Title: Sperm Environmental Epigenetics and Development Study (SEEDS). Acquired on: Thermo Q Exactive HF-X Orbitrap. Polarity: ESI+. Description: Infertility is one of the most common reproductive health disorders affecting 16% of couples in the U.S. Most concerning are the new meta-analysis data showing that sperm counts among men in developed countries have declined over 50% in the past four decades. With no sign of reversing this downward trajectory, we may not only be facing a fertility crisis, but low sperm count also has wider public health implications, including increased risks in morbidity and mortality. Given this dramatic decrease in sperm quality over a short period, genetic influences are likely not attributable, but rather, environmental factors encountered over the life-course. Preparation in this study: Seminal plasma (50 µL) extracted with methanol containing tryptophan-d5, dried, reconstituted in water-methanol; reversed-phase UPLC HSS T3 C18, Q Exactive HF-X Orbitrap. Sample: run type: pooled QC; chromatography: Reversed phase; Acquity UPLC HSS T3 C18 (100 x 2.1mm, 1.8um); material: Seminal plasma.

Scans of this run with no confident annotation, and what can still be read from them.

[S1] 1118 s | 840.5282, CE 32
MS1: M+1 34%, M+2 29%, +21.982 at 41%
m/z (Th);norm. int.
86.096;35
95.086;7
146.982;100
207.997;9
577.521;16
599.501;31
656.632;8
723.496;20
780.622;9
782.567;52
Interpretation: Small ions: 95.086 C7H11+, 86.096 C5H12N+. No confident formula. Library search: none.

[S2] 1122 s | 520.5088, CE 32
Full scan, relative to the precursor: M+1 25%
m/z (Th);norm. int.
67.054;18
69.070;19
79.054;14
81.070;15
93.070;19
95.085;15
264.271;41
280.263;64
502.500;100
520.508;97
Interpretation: C34H66NO2+; most likely C34H67NO3 as [M+H-H2O]+. No structure assigned.
Peak assignments: 67.054 C5H7+; 69.070 C5H9+; 79.054 C6H7+; 81.070 C6H9+; 93.070 C7H9+; 95.085 C7H11+; 280.263 C18H34NO+; 502.500 C34H64NO+ (H2O lost); 520.508 C34H66NO2+ (precursor)

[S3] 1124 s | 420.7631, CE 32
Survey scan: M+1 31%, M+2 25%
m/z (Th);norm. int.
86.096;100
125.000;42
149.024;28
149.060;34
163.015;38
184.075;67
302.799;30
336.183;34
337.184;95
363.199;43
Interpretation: Small ions: 86.096 C5H12N+. No confident formula. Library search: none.

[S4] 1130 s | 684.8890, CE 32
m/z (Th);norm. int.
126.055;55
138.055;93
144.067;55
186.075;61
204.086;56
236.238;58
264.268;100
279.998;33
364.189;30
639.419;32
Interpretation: Small ions: 138.055 C7H8NO2+, 126.055 C6H8NO2+. No confident formula. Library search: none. The spectrum may be mixed.

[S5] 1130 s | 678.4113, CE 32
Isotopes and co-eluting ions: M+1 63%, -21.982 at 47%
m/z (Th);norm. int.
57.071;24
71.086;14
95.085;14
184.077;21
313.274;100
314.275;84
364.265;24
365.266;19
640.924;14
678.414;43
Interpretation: Small ions: 71.086 C5H11+, 57.071 C4H9+. No confident formula. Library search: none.

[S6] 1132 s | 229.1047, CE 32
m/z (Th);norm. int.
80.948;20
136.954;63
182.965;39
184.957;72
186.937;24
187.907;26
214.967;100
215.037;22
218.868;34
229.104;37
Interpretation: Likely inorganic or metal-containing ion. The spectrum may be mixed.

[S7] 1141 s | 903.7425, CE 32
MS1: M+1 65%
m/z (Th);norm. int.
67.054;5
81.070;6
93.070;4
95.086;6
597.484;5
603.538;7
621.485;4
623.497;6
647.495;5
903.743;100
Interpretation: Small ions: 95.086 C7H11+, 93.070 C7H9+, 81.070 C6H9+, 67.054 C5H7+. No confident formula. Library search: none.

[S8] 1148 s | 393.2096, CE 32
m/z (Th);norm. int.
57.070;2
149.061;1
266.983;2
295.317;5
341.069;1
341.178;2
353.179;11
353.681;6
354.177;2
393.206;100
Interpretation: Small ions: 57.070 C4H9+. No confident formula. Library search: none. The spectrum may be mixed.

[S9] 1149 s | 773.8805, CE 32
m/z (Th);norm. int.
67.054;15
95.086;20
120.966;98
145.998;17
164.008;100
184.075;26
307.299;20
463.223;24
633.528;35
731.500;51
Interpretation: Small ions: 95.086 C7H11+, 67.054 C5H7+. No confident formula. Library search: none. The spectrum may be mixed.

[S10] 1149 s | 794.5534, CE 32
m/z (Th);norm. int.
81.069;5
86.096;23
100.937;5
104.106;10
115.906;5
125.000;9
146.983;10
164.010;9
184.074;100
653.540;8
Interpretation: Small ions: 104.106 C5H14NO+, 86.096 C5H12N+. No confident formula. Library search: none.

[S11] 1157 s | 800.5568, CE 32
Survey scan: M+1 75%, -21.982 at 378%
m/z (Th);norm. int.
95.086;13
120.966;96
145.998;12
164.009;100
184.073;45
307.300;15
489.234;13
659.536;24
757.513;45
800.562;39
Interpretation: Best ion formula, uncertain: C45H80NNaO7P+. Class: Glycerophospholipids.
Peak assignments: 95.086 C7H11+; 145.998 C2H6NNaO3P+; 164.009 C2H8NNaO4P+; 307.300 C21H39O+; 757.513 C43H75NaO7P+ (C2H5N lost); 800.562 C45H80NNaO7P+ (precursor)

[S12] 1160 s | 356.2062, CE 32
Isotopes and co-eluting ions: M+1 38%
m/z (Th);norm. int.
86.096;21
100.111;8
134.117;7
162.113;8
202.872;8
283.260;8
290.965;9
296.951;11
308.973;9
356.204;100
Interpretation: Small ions: 162.113 C7H16NO3+, 86.096 C5H12N+. No confident formula. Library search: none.

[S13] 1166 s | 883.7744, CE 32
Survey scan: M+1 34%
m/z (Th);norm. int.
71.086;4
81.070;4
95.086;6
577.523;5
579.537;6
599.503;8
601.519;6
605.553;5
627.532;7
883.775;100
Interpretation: Small ions: 95.086 C7H11+, 81.070 C6H9+, 71.086 C5H11+. No confident formula. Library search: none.

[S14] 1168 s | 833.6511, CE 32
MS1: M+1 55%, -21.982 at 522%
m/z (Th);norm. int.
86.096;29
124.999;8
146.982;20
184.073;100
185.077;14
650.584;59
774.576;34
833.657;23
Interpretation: Best ion formula, uncertain: C47H91N2NaO6P+.
Peak assignments: 86.096 C5H12N+; 146.982 C2H5NaO4P+; 774.576 C44H82NNaO6P+ (C3H9N lost); 833.657 C47H91N2NaO6P+ (precursor)

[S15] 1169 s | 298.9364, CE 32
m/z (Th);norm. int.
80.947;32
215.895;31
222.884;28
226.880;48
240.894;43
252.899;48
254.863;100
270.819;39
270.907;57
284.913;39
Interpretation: Likely inorganic or metal-containing ion.

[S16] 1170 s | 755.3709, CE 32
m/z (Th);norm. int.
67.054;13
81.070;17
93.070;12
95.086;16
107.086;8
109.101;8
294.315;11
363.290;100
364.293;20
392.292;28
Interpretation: Small ions: 109.101 C8H13+, 107.086 C8H11+, 95.086 C7H11+, 93.070 C7H9+, 81.070 C6H9+, 67.054 C5H7+. No confident formula. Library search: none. The spectrum may be mixed.
